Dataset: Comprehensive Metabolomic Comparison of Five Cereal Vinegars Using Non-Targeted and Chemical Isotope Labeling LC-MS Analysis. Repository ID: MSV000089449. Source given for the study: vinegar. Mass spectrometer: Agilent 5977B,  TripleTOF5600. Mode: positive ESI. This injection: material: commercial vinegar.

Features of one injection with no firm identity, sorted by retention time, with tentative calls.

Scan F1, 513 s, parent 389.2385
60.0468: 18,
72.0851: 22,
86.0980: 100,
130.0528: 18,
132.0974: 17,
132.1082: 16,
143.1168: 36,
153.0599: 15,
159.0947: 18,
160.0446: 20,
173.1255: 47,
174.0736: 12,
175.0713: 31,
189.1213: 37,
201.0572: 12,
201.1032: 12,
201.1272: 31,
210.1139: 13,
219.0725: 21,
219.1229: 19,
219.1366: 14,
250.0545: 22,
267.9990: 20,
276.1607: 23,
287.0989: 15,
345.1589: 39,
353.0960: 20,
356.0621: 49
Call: Main product ions: 276.1607 C16H22NO3+, 219.0725 C6H11N4O5+, 201.1272 C14H17O+, 175.0713 C6H11N2O4+. Tentative composition C17H33N4O6+.

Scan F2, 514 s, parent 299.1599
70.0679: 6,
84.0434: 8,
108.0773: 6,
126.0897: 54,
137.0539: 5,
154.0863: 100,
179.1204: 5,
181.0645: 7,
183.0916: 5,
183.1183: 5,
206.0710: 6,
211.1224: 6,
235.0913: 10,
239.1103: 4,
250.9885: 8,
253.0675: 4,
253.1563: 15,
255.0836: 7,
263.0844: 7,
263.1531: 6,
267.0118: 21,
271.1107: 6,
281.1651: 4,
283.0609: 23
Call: Precursor loses CH2O2 to 253.1563. Ion C14H23N2O5+, likely [M+H]+ of C14H22N2O5; structure open. Confidence 0.80.

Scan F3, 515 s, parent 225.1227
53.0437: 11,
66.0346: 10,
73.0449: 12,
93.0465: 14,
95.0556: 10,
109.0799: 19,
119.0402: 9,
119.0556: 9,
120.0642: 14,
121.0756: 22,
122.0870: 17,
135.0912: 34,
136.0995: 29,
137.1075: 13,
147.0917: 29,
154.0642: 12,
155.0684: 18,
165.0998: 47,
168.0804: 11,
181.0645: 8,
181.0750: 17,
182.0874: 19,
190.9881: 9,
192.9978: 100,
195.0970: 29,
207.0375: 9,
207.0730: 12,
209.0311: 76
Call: Assigned ions: 147.0917 C9H11N2+, 135.0912 C8H11N2+. Tentative composition C11H17N2O3+. Some main peaks are unassigned, so the spectrum may be mixed.

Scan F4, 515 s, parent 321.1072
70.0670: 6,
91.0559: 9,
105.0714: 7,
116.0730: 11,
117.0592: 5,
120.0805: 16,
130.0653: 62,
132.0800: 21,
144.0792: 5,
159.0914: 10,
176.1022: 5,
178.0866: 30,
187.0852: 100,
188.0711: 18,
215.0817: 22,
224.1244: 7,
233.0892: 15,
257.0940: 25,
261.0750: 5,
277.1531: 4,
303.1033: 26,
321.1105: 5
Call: Ion C15H17N2O6+, likely [M+H]+ of C15H16N2O6; structure open. Confidence 0.82.

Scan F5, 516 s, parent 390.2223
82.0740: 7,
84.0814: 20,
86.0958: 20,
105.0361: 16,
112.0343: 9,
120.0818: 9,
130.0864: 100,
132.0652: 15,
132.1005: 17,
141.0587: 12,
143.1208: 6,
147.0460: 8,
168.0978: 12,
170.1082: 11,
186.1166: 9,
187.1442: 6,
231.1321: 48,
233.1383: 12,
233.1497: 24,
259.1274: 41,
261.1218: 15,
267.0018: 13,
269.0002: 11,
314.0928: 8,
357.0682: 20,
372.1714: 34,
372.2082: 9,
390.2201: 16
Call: Low-mass fragments fit 132.0652 C5H10NO3+, 120.0818 C8H10N+, 86.0958 C5H12N+, 84.0814 C5H10N+. Often a marker: 86.0958 (leucine or isoleucine immonium), 84.0814 (lysine or pipecolate immonium); isomers are possible.

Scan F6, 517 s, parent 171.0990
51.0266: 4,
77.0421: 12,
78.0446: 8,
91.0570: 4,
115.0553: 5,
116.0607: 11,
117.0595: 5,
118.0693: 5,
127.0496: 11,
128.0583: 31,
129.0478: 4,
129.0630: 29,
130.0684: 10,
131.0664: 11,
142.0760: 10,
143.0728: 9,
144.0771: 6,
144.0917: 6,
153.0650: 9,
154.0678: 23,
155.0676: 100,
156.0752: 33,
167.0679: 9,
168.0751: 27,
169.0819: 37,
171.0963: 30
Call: Composition C12H12N+; not identified further. The selected precursor is its M+1 isotope peak.

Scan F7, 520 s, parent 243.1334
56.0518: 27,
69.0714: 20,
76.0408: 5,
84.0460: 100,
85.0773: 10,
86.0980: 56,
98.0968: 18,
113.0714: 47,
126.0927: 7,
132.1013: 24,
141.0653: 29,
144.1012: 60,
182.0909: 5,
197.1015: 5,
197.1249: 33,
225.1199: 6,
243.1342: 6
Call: Tentative composition C11H19N2O4+. A better scan would help confirm this.

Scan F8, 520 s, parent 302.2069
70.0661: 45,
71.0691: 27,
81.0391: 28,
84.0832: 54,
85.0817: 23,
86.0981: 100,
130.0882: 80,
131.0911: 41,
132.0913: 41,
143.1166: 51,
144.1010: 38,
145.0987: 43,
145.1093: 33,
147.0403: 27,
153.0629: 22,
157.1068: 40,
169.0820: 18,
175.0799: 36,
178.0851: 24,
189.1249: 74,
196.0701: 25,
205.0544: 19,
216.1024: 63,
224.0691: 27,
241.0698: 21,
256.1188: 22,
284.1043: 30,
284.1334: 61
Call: Tentative composition C14H28N3O4+. This spectrum alone may not be enough to confirm it. Some main peaks are unassigned, so the spectrum may be mixed.

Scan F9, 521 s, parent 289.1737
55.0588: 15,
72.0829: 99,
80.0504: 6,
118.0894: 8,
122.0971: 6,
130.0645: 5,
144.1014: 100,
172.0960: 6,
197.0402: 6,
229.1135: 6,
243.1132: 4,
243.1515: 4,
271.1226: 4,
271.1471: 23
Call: Low-mass fragments fit 122.0971 C8H12N+, 80.0504 C5H6N+.

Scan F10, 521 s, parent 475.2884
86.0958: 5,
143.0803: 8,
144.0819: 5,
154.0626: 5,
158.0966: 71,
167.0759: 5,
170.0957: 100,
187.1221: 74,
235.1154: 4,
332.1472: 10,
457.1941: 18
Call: Low-mass fragments fit 158.0966 C11H12N+, 144.0819 C10H10N+.

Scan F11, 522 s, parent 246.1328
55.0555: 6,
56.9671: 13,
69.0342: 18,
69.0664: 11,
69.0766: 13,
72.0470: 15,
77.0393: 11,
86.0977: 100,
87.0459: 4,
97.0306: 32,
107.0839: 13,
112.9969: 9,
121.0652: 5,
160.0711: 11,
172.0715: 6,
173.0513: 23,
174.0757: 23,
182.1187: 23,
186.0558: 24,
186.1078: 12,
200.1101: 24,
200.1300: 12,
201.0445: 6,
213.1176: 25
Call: Precursor loses CH2O2 + H2O to 182.1187. Fragment formulas: 182.1187 C10H16NO2+, 174.0757 C7H12NO4+, 121.0652 C8H9O+, 77.0393 C6H5+, 69.0342 C4H5O+. Tentative composition C11H20NO5+.

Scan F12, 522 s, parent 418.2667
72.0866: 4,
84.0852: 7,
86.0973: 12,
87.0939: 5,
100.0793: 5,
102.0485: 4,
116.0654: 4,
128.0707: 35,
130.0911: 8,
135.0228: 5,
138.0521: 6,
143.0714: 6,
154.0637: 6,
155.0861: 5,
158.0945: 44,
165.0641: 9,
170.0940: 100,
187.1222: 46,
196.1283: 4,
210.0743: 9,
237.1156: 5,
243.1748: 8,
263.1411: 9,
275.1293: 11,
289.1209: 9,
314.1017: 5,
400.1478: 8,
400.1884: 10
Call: Tentative composition C18H36N5O6+. This spectrum alone may not be enough to confirm it. Confidence 0.56.

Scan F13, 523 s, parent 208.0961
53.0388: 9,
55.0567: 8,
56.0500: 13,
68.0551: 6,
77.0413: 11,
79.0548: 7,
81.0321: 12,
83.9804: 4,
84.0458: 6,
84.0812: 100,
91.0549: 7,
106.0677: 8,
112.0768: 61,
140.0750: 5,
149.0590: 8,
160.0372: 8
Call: Fragments: 112.0768 C6H10NO+, 84.0812 C5H10N+. Ion C11H14NO3+, likely [M+H]+ of C11H13NO3; structure open. Confidence 0.72.
Possible structures for C11H13NO3 [M+H]+ (probability): 1-[2-(furan-2-yl)-2-oxoethyl]piperidin-2-one, O=C(CN1CCCCC1=O)c1ccco1 0.49; none of these 0.51

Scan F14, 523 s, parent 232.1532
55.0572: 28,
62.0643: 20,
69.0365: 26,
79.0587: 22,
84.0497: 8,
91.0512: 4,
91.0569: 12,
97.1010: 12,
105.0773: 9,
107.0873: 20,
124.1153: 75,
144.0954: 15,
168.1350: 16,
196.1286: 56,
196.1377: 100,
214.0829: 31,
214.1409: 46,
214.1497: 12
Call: Tentative composition C11H22NO4+. Some main peaks are unassigned, so the spectrum may be mixed.

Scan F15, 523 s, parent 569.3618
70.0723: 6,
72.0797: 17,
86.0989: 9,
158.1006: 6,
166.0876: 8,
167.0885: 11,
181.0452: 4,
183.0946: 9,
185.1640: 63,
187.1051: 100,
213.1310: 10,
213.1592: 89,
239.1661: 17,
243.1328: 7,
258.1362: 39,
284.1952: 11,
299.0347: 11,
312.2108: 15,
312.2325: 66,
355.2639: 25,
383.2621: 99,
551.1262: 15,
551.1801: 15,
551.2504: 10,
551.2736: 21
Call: Peaks explained: 383.2621 C14H35N6O6+, 312.2325 C21H30NO+, 213.1592 C11H21N2O2+. Ion C27H49N6O7+, likely [M+H]+ of C27H48N6O7; structure open. Confidence 0.94.

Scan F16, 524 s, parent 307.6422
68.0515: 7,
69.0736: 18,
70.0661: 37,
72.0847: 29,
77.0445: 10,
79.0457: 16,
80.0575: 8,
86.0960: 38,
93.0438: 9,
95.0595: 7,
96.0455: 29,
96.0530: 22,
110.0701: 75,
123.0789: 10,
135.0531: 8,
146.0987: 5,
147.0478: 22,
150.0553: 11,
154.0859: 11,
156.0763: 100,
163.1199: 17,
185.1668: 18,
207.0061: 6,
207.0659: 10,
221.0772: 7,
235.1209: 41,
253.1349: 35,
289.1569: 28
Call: Low-mass fragments fit 96.0455 C5H6NO+, 86.0960 C5H12N+, 70.0661 C4H8N+. Often a marker: 86.0960 (leucine or isoleucine immonium), 70.0661 (proline immonium); isomers are possible.

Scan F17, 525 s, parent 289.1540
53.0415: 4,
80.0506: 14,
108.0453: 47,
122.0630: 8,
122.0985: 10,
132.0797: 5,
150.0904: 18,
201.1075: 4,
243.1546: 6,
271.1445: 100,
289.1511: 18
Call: Precursor loses H2O to 271.1445. Ranked ion formulas (unconfirmed): C16H21N2O3+ (score 0.93, explains 50%). Top candidate: [M+H]+ of C16H20N2O3. If C16H21N2O3+: main product ions: 271.1445 C16H19N2O2+, 150.0904 C9H12NO+, 108.0453 C6H6NO+, 80.0506 C5H6N+.

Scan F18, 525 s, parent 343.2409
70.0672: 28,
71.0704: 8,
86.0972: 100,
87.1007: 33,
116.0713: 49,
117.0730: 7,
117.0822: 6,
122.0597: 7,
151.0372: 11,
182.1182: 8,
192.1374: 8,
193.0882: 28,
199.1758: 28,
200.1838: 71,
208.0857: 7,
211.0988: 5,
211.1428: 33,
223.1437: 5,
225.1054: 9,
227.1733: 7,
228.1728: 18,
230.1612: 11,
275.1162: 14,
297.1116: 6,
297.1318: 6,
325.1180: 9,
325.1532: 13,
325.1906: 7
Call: Low-mass fragments fit 116.0713 C5H10NO2+, 86.0972 C5H12N+. Often a marker: 86.0972 (leucine or isoleucine immonium); isomers are possible.

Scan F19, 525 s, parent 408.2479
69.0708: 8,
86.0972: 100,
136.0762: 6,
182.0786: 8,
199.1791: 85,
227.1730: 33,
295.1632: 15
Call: Tentatively Ile-Ile-Tyr, CCC(C)C(N)C(=O)NC(C(=O)NC(Cc1ccc(O)cc1)C(=O)O)C(C)CC or a related isomer (C21H33N3O5, [M+H]+).
